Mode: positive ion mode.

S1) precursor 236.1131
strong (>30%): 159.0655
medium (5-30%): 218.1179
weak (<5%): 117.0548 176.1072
[M+NH4]+ of C9H14O6, probably triacetin, CC(=O)OCC(COC(C)=O)OC(C)=O. Retention 1.4 min.
Structure candidates for C9H14O6 [M+NH4]+, most likely first: triacetin, CC(=O)OCC(COC(C)=O)OC(C)=O: 0.81; 1,1-diacetyloxypropan-2-yl acetate, CC(=O)OC(C)C(OC(C)=O)OC(C)=O: 0.04; not listed: 0.15
Peaks: 117.0548 = C5H9O3+; 159.0655 = C7H11O4+ (loss of C2H7NO2)

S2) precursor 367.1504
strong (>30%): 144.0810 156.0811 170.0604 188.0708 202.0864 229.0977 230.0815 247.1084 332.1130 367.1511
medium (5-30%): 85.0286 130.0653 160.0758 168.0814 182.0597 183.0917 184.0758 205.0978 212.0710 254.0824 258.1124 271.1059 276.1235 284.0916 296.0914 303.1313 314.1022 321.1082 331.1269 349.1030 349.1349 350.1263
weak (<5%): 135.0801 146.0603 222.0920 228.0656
[M+H]+ of C17H22N2O7; probably 1-beta-D-Glucopyranosyl-L-tryptophan, NC(Cc1cn(C2OC(CO)C(O)C(O)C2O)c2ccccc12)C(=O)O or a near isomer. Retention 1.4 min.
Structure candidates for C17H22N2O7 [M+H]+, most likely first: Tryptophan 2-C-mannoside, NC(Cc1c(C2OC(CO)C(O)C(O)C2O)[nH]c2ccccc12)C(=O)O: 0.30; O=C(O)C1Cc2c([nH]c3ccccc23)C(C(O)C(O)C(O)C(O)CO)N1: 0.12; 1-beta-D-Glucopyranosyl-L-tryptophan, NC(Cc1cn(C2OC(CO)C(O)C(O)C2O)c2ccccc12)C(=O)O: 0.10; not listed: 0.48
Peaks: 85.0286 = C4H5O2+; 130.0653 = C9H8N+; 144.0810 = C10H10N+; 146.0603 = C9H8NO+; 156.0811 = C11H10N+; 160.0758 = C10H10NO+; 168.0814 = C12H10N+; 170.0604 = C11H8NO+; 182.0597 = C12H8NO+; 183.0917 = C12H11N2+; 184.0758 = C12H10NO+; 188.0708 = C11H10NO2+; 202.0864 = C12H12NO2+; 205.0978 = C11H13N2O2+; 222.0920 = C15H12NO+; 229.0977 = C13H13N2O2+; 230.0815 = C13H12NO3+; 247.1084 = C13H15N2O3+; 254.0824 = C15H12NO3+; 258.1124 = C15H16NO3+; 276.1235 = C15H18NO4+ (loss of C2H5NO3); 284.0916 = C16H14NO4+ (loss of CH9NO3); 296.0914 = C17H14NO4+ (loss of H9NO3); 314.1022 = C17H16NO5+ (loss of 2 H2O + NH3); 321.1082 = C15H17N2O6+ (loss of C2H6O); 332.1130 = C17H18NO6+ (loss of H2O + NH3); 367.1511 = C17H23N2O7+ (precursor)

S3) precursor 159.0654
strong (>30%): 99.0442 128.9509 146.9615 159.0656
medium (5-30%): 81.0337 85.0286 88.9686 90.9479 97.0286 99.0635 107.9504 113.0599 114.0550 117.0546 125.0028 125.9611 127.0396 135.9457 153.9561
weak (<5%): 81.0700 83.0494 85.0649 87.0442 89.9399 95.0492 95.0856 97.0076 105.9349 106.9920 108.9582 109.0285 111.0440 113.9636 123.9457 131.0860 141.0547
Likely formula C7H10O4 ([M+H]+, ion C7H11O4+). Retention 1.4 min.

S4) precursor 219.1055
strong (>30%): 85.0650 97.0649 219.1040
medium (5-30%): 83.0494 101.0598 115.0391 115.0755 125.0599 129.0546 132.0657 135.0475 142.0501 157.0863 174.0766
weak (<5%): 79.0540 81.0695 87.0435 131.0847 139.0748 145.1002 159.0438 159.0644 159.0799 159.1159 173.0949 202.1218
Best ion formula, uncertain: C10H19O3S+. This scan alone may not settle the call. Retention 1.4 min.
Peaks: 83.0494 = C5H7O+; 85.0650 = C5H9O+; 87.0435 = C4H7O2+; 97.0649 = C6H9O+; 101.0598 = C5H9O2+; 115.0391 = C5H7O3+; 115.0755 = C6H11O2+; 125.0599 = C7H9O2+ (loss of C3H10OS); 129.0546 = C6H9O3+ (loss of C4H10S); 135.0475 = C5H11O2S+ (loss of C5H8O); 139.0748 = C8H11O2+ (loss of C2H8OS); 157.0863 = C8H13O3+ (loss of C2H6S); 219.1040 = C10H19O3S+ (precursor)

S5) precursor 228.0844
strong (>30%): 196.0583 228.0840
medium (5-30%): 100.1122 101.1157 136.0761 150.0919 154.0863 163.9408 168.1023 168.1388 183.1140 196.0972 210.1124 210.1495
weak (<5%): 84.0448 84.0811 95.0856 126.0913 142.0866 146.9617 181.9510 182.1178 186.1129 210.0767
Likely formula C8H15NO5 ([M+Na]+, ion C8H15NNaO5+). Retention 1.4 min.
Peaks: 84.0811 = C5H10N+; 100.1122 = C6H14N+; 136.0761 = C8H10NO+ (loss of H5NaO4); 154.0863 = C8H12NO2+ (loss of H3NaO3); 196.0583 = C7H11NNaO4+ (loss of CH4O); 228.0840 = C8H15NNaO5+ (precursor)

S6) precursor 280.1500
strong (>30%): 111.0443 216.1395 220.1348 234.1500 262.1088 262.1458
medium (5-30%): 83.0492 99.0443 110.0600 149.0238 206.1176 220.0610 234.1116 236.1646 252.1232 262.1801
Fragments with one fitting formula: 110.0600 C6H8NO+, 99.0443 C5H7O2+, 83.0492 C5H7O+. Retention 1.4 min.

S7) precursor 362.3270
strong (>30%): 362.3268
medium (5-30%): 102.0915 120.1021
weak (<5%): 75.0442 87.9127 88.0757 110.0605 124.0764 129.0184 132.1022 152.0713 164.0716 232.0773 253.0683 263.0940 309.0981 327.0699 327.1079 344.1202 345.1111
Likely formula C20H44NO4 ([M]+, ion C20H44NO4+). Retention 1.3 min.
Structure candidates for C20H44NO4 [M]+, most likely first: CCCCCCCCCCCCOCC(O)C[N+](C)(CCO)CCO: 0.14; not listed: 0.86
Peaks: 75.0442 = C3H7O2+; 88.0757 = C4H10NO+; 102.0915 = C5H12NO+; 110.0605 = C6H8NO+; 120.1021 = C5H14NO2+; 124.0764 = C7H10NO+; 132.1022 = C6H14NO2+; 362.3268 = C20H44NO4+ (precursor)

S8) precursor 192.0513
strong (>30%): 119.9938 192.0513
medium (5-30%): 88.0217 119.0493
Likely formula C7H13NOS2 ([M+H]+, ion C7H14NOS2+). This scan alone may not settle the call. Retention 1.3 min.
Peaks: 88.0217 = C3H6NS+; 119.9938 = C3H6NS2+ (loss of C4H8O); 192.0513 = C7H14NOS2+ (precursor)

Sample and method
Source given for the study: environmental samples
Acquired on: Q Exactive
Material: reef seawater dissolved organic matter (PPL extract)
Setting: coral reef, Moorea
Extract: solid-phase extraction (PPL)
Project: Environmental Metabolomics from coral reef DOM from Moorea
